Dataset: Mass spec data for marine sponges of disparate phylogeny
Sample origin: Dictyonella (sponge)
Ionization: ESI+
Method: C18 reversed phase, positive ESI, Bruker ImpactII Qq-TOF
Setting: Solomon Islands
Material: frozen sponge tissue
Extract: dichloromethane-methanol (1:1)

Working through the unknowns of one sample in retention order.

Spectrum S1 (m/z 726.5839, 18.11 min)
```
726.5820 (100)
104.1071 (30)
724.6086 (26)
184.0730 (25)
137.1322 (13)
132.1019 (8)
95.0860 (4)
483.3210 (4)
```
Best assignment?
Fragments with one fitting formula: 104.1071 C5H14NO+, 95.0860 C7H11+.

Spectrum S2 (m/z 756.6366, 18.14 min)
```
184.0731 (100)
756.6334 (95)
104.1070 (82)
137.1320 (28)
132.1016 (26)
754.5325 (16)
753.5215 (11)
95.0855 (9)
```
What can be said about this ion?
Fragments with one fitting formula: 104.1070 C5H14NO+, 95.0855 C7H11+.

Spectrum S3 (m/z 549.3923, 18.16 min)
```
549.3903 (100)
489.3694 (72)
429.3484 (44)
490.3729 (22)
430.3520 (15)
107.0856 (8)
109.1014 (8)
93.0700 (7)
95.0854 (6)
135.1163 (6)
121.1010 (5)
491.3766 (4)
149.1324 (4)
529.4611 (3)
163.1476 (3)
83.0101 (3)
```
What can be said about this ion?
Tentative composition C34H54NaO4+.
Peak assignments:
549.3903 = C34H54NaO4+ (precursor)
489.3694 = C32H50NaO2+ (loss of C2H4O2)
163.1476 = C12H19+
149.1324 = C11H17+
135.1163 = C10H15+
109.1014 = C8H13+
107.0856 = C8H11+
95.0854 = C7H11+
93.0700 = C7H9+
83.0101 = C2H4NaO2+

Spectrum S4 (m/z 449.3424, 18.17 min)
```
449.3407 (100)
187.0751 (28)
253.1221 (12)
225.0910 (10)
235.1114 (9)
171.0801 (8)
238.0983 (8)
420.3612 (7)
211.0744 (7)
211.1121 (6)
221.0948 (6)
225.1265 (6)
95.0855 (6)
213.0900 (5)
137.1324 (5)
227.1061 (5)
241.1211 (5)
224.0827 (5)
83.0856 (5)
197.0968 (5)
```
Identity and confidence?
Tentative composition C31H45O2+. Class: Prenol lipids.
Possible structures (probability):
0.30 CC(=CCC1=C(C)C(=O)c2ccccc2C1=O)CCC=C(C)CCCC(C)CCCC(C)C as [M+H]+
0.04 CC1=C(C=CC(C)(O)CCCC(C)CCCC(C)CCCC(C)C)C(=O)c2ccccc2C1=O as [M+H-H2O]+
0.66 something else
Peak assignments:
449.3407 = C31H45O2+ (precursor)
253.1221 = C17H17O2+
241.1211 = C16H17O2+
235.1114 = C17H15O+
227.1061 = C15H15O2+
225.1265 = C16H17O+
225.0910 = C15H13O2+
221.0948 = C16H13O+
213.0900 = C14H13O2+
211.1121 = C15H15O+
211.0744 = C14H11O2+
197.0968 = C14H13O+
187.0751 = C12H11O2+
171.0801 = C12H11O+
95.0855 = C7H11+
83.0856 = C6H11+

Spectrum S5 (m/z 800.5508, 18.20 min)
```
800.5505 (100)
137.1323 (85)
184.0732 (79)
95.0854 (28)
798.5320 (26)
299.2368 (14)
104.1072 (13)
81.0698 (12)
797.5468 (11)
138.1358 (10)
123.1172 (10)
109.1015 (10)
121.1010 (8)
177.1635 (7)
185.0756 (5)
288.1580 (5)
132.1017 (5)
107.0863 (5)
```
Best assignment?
Fragments with one fitting formula: 109.1015 C8H13+, 107.0863 C8H11+, 104.1072 C5H14NO+, 95.0854 C7H11+, 81.0698 C6H9+.

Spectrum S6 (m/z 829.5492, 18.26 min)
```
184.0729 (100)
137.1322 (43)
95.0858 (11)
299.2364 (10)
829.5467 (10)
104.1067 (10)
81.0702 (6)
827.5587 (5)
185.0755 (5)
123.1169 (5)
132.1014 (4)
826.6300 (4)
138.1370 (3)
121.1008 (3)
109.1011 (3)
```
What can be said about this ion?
Fragments with one fitting formula: 104.1067 C5H14NO+, 95.0858 C7H11+, 81.0702 C6H9+.

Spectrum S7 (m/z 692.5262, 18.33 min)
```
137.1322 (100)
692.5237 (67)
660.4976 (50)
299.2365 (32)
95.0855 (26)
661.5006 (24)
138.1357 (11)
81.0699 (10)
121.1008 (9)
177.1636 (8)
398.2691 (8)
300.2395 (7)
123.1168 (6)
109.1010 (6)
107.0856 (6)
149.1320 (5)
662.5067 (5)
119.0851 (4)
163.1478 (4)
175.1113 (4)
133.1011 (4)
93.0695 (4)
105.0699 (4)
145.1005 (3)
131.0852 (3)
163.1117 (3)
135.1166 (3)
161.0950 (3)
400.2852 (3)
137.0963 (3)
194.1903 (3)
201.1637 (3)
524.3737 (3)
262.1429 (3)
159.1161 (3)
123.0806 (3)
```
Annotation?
Precursor loses CH4O to 660.4976. Fragments with one fitting formula: 109.1010 C8H13+, 107.0856 C8H11+, 95.0855 C7H11+, 81.0699 C6H9+. Tentative formulas, best first: C37H75NO8P+ (92% of fragment height).

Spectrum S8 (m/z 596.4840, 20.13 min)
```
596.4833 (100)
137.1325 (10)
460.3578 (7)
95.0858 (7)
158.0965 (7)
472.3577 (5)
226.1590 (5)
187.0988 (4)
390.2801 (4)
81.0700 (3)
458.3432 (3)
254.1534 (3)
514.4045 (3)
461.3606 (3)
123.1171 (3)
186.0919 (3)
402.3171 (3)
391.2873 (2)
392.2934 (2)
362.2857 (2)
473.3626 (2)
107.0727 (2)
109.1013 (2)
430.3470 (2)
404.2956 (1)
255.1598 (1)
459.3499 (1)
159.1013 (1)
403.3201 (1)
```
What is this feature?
Fragments with one fitting formula: 158.0965 C11H12N+, 109.1013 C8H13+, 95.0858 C7H11+, 81.0700 C6H9+. Tentative formulas, best first: C42H62NO+ (96% of fragment height).

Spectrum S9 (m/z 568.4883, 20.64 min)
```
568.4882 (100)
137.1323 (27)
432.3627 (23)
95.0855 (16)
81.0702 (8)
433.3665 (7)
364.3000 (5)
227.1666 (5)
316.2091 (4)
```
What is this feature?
Fragments with one fitting formula: 95.0855 C7H11+, 81.0702 C6H9+.

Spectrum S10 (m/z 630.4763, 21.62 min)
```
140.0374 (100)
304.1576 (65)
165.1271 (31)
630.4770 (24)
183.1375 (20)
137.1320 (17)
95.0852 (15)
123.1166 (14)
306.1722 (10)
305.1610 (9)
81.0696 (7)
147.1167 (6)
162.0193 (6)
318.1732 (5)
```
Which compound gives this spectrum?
Fragments with one fitting formula: 147.1167 C11H15+, 95.0852 C7H11+, 81.0696 C6H9+. Tentative formulas, best first: C35H68NO6S+ (100% of fragment height).

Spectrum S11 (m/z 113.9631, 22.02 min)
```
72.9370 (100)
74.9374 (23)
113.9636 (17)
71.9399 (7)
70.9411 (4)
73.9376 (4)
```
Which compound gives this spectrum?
Reads as inorganic or metal-containing ion.

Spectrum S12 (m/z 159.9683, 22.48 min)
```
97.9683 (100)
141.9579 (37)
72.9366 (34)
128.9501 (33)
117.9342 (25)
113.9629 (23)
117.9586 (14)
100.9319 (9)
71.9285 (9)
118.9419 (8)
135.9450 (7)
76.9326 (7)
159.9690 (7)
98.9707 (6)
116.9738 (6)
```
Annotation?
Reads as inorganic or metal-containing ion.

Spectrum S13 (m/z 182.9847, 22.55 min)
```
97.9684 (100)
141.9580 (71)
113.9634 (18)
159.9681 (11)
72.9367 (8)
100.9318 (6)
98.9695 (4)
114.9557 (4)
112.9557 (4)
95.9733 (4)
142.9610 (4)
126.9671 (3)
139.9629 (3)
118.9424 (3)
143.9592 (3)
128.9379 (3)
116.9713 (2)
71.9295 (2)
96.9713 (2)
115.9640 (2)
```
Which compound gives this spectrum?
Reads as inorganic or metal-containing ion.
